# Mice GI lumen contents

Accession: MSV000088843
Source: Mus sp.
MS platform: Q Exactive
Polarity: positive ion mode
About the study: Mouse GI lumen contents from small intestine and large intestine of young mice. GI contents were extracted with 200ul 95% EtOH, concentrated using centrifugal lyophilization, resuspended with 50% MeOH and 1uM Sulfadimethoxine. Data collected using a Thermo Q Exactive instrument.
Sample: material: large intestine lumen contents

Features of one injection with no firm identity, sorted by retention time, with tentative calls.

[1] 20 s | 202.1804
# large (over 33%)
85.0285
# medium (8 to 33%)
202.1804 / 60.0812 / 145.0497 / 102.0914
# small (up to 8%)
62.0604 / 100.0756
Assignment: Tentative composition C11H24NO2+. (p = 0.60).
Peak assignments: m/z 60.0812 C3H10N+ | m/z 62.0604 C2H8NO+ | m/z 85.0285 C4H5O2+ | m/z 100.0756 C5H10NO+ | m/z 102.0914 C5H12NO+ | m/z 202.1804 precursor

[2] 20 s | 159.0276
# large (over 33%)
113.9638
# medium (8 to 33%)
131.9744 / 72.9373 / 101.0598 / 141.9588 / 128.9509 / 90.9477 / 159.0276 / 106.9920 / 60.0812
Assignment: Likely inorganic or metal-containing ion. (p = 0.80)

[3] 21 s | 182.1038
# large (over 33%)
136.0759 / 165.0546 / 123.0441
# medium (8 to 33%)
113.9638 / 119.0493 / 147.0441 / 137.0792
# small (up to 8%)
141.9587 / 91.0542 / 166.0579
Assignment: Small ions: 136.0759 C8H10NO+, 123.0441 C7H7O2+. Commonly read as 136.0759 (tyrosine immonium), though other structures fit.

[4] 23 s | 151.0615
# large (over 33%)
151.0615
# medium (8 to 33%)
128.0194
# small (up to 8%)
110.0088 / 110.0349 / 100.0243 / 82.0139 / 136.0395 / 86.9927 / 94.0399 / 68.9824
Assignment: Tentative composition C5H12NO2S+. The selected precursor is its M+1 isotope peak.

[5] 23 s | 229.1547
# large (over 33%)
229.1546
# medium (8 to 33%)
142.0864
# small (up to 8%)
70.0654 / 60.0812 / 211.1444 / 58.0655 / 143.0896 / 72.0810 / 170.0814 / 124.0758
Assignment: [M]+ of C11H21N2O3; best candidate, uncertain: Tmap, CC(C(=O)N1CCCC1C(=O)[O-])[N+](C)(C)C. Likely class: Carboxylic acids and derivatives. (p = 0.69).
Ranked candidates for C11H20N2O3 [M]+: Tmap, CC(C(=O)N1CCCC1C(=O)[O-])[N+](C)(C)C, p=0.69 | something else, p=0.31
Peak assignments: m/z 58.0655 C3H8N+ | m/z 60.0812 C3H10N+ | m/z 70.0654 C4H8N+ | m/z 72.0810 C4H10N+ | m/z 124.0758 C7H10NO+ | m/z 142.0864 C7H12NO2+ (loss of C4H9NO) | m/z 170.0814 C8H12NO3+ (loss of C3H9N) | m/z 211.1444 C11H19N2O2+ (loss of H2O) | m/z 229.1546 precursor

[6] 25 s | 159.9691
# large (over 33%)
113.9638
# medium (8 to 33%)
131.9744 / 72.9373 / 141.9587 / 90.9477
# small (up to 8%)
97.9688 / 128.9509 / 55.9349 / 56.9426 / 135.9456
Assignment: Likely inorganic or metal-containing ion. (p = 0.80)

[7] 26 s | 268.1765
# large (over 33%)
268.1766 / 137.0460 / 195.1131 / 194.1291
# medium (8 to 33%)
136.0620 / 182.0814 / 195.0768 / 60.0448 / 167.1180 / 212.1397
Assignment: Small ions: 167.1180 C9H15N2O+, 137.0460 C5H5N4O+, 136.0620 C5H6N5+, 60.0448 C2H6NO+. Commonly read as 136.0620 (protonated adenine), though other structures fit.

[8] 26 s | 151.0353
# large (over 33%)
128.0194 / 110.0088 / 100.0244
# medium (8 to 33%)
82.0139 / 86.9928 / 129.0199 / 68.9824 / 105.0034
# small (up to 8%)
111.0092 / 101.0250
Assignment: Probably not a sample metabolite as such: magnesium adduct ion, MgC5H7N2O2+. (p = 0.79)

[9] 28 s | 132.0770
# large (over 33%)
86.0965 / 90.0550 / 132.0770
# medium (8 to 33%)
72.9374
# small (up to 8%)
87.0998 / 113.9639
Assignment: Ion formula C4H10N3O2+; adduct and structure open.

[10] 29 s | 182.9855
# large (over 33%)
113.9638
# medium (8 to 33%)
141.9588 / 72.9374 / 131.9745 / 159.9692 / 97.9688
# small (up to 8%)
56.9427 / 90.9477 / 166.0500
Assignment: Likely inorganic or metal-containing ion. (p = 0.80)

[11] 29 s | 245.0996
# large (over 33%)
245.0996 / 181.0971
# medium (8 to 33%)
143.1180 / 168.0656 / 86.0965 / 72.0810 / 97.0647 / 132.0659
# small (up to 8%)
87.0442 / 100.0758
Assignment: Small ions: 168.0656 C8H10NO3+, 100.0758 C5H10NO+, 87.0442 C4H7O2+, 86.0965 C5H12N+, 72.0810 C4H10N+. Commonly read as 86.0965 (leucine or isoleucine immonium), though other structures fit.

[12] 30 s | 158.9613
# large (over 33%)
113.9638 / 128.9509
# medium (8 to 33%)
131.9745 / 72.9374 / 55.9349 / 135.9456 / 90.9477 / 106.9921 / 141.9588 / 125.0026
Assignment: Likely inorganic or metal-containing ion. (p = 0.80)

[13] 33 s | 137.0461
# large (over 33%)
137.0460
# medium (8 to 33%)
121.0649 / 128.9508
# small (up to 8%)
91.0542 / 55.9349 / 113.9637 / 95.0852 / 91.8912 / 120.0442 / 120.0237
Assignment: Tentative composition C5H5N4O+.

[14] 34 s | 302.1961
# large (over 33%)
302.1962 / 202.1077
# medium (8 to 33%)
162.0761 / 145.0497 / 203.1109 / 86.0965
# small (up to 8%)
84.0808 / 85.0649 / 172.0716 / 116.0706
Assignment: Likely CC1(C)CC(O)CC(C)(C)N1CCOC(=O)CCC(=O)O (C15H27NO5, [M+H]+). (p = 0.70).
Ranked candidates for C15H27NO5 [M+H]+: CC1(C)CC(O)CC(C)(C)N1CCOC(=O)CCC(=O)O, p=0.70 | something else, p=0.30
Peak assignments: m/z 84.0808 C5H10N+ tetrahydropyridinium (piperidine type) | m/z 85.0649 C5H9O+ | m/z 86.0965 C5H12N+ | m/z 116.0706 C5H10NO2+ | m/z 145.0497 C6H9O4+ (piece *CCOC(=O)CCC(=O)O) | m/z 162.0761 C6H12NO4+ | m/z 202.1077 C9H16NO4+ | m/z 302.1962 precursor

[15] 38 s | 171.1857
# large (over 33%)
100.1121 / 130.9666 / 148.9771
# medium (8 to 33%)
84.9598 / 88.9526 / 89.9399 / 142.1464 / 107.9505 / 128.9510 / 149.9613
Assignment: Ion C10H23N2+, likely [M+H]+ of C10H22N2; structure open. Much of the strong signal is not assigned to this ion.

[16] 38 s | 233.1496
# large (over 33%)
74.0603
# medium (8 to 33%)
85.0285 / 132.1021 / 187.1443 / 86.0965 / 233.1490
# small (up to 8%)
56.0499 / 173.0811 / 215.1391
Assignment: Ion C10H21N2O4+, likely [M+H]+ of C10H20N2O4; structure open. Likely class: Carboxylic acids and derivatives. (p = 0.96).
Ranked candidates for C10H20N2O4 [M+H]+: Threonylleucine, CC(C)CC(NC(=O)C(N)C(C)O)C(=O)O, p=0.30 | Thr-Ile, CCC(C)C(NC(=O)C(N)C(C)O)C(=O)O, p=0.10 | something else, p=0.60
Peak assignments: m/z 56.0499 C3H6N+ | m/z 74.0603 C3H8NO+ | m/z 85.0285 C4H5O2+ | m/z 86.0965 C5H12N+ | m/z 132.1021 C6H14NO2+ | m/z 173.0811 C8H13O4+ (loss of C2H8N2) | m/z 187.1443 C9H19N2O2+ (loss of CH2O2) | m/z 215.1391 C10H19N2O3+ (loss of H2O) | m/z 233.1490 precursor

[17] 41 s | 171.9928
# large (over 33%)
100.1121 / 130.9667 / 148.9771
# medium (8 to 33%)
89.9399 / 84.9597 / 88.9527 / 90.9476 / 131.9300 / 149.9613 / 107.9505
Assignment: Likely inorganic or metal-containing ion. (p = 0.80)

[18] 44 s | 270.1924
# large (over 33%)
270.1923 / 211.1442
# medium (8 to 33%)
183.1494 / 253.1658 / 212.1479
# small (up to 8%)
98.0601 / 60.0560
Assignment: Tentatively cyclo(L-Leu-Arg), CC(C)CC1NC(=O)C(CCCNC(=N)N)NC1=O or a related isomer (C12H23N5O2, [M+H]+). Likely class: Carboxylic acids and derivatives. (p = 0.51).
Ranked candidates for C12H23N5O2 [M+H]+: cyclo(L-Leu-Arg), CC(C)CC1NC(=O)C(CCCNC(=N)N)NC1=O, p=0.36 | CCC(C)C1NC(=O)C(CCCNC(=N)N)NC1=O (in silico), p=0.08 | something else, p=0.56
Peak assignments: m/z 98.0601 C5H8NO+ | m/z 183.1494 C10H19N2O+ (loss of C2H5N3O) | m/z 211.1442 C11H19N2O2+ (loss of CH5N3) | m/z 253.1658 C12H21N4O2+ (loss of NH3) | m/z 270.1923 precursor

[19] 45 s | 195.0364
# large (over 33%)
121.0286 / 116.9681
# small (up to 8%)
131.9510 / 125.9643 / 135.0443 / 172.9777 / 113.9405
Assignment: Likely inorganic or metal-containing ion. (p = 0.80)

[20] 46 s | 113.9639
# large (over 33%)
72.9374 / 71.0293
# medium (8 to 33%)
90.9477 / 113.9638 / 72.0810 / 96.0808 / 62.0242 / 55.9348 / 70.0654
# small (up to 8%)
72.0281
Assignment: Probably not a sample metabolite as such: iron adduct ion, FeC2H4NO+. (p = 0.97)

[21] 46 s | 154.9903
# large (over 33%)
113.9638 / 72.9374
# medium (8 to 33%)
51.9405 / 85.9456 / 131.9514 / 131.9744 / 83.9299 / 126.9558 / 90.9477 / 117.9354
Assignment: Likely inorganic or metal-containing ion. (p = 0.80)

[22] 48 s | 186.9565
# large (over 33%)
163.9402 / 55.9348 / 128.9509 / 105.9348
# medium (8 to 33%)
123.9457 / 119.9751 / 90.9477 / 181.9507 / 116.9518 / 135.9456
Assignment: Likely inorganic or metal-containing ion. (p = 0.80)

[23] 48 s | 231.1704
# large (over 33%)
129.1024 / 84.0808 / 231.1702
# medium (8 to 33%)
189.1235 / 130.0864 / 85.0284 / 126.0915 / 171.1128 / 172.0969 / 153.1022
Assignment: Ion C11H23N2O3+, likely [M+H]+ of C11H22N2O3; structure open. (p = 0.97).
Ranked candidates for C11H22N2O3 [M+H]+: 2-acetamido-6-(propan-2-ylamino)hexanoic acid, CC(=O)NC(CCCCNC(C)C)C(=O)O, p=0.18 | propan-2-yl (2S)-2-acetamido-6-aminohexanoate, CC(=O)NC(CCCCN)C(=O)OC(C)C, p=0.10 | 6-amino-2-(3-methylbutanoylamino)hexanoic acid, CC(C)CC(=O)NC(CCCCN)C(=O)O, p=0.07 | something else, p=0.65
Peak assignments: m/z 84.0808 C5H10N+ | m/z 85.0284 C4H5O2+ | m/z 126.0915 C7H12NO+ | m/z 129.1024 C6H13N2O+ | m/z 130.0864 C6H12NO2+ | m/z 153.1022 C8H13N2O+ (loss of C3H10O2) | m/z 171.1128 C8H15N2O2+ (loss of C3H8O) | m/z 172.0969 C8H14NO3+ (loss of C3H9N) | m/z 189.1235 C8H17N2O3+ (loss of C3H6) | m/z 231.1702 precursor

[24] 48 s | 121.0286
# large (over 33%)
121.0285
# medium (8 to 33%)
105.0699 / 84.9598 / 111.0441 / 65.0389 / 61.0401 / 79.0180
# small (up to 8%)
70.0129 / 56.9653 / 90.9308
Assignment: Ion formula C7H5O2+; adduct and structure open. This scan alone may not settle the call.

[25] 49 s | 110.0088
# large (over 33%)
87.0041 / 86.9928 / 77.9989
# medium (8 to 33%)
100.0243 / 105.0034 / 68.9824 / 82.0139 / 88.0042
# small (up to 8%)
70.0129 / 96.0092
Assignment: Probably not a sample metabolite as such: magnesium adduct ion, MgC3H4NO2+. (p = 0.96)

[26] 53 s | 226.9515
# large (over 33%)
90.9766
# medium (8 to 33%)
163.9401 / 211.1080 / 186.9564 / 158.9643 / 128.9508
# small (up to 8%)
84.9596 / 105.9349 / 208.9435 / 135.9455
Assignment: Likely inorganic or metal-containing ion. (p = 0.80)

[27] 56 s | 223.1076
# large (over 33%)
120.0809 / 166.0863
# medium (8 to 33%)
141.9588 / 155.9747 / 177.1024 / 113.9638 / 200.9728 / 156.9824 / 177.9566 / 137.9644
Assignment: Likely Glycyl-phenylalanine, NCC(=O)NC(Cc1ccccc1)C(=O)O or a close isomer (C11H14N2O3, [M+H]+). Likely class: Carboxylic acids and derivatives. (p = 0.87).
Ranked candidates for C11H14N2O3 [M+H]+: Glycyl-phenylalanine, NCC(=O)NC(Cc1ccccc1)C(=O)O, p=0.87 | something else, p=0.13
Peak assignments: m/z 120.0809 C8H10N+ | m/z 166.0863 C9H12NO2+ (loss of C2H3NO) | m/z 177.1024 C10H13N2O+ (loss of CH2O2)

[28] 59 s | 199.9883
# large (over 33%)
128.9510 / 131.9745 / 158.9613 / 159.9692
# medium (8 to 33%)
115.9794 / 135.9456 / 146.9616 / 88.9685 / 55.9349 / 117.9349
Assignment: Likely inorganic or metal-containing ion. (p = 0.80)

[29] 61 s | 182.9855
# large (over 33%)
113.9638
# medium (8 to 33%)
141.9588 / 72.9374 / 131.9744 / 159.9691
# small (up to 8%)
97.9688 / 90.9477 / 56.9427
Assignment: Likely inorganic or metal-containing ion. (p = 0.80)

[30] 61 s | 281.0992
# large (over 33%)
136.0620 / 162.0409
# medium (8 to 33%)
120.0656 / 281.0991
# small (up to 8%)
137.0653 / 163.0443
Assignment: [M+H]+ of C10H12N6O4; best candidate, uncertain: 3-hydroxy-2-(7H-purin-6-ylcarbamoylamino)butanoic acid, CC(O)C(NC(=O)Nc1ncnc2nc[nH]c12)C(=O)O. (p = 0.56).
Ranked candidates for C10H12N6O4 [M+H]+: 3-hydroxy-2-(7H-purin-6-ylcarbamoylamino)butanoic acid, CC(O)C(NC(=O)Nc1ncnc2nc[nH]c12)C(=O)O, p=0.56 | something else, p=0.44
Peak assignments: m/z 120.0656 C4H10NO3+ | m/z 136.0620 C5H6N5+ | m/z 162.0409 C6H4N5O+ | m/z 281.0991 precursor
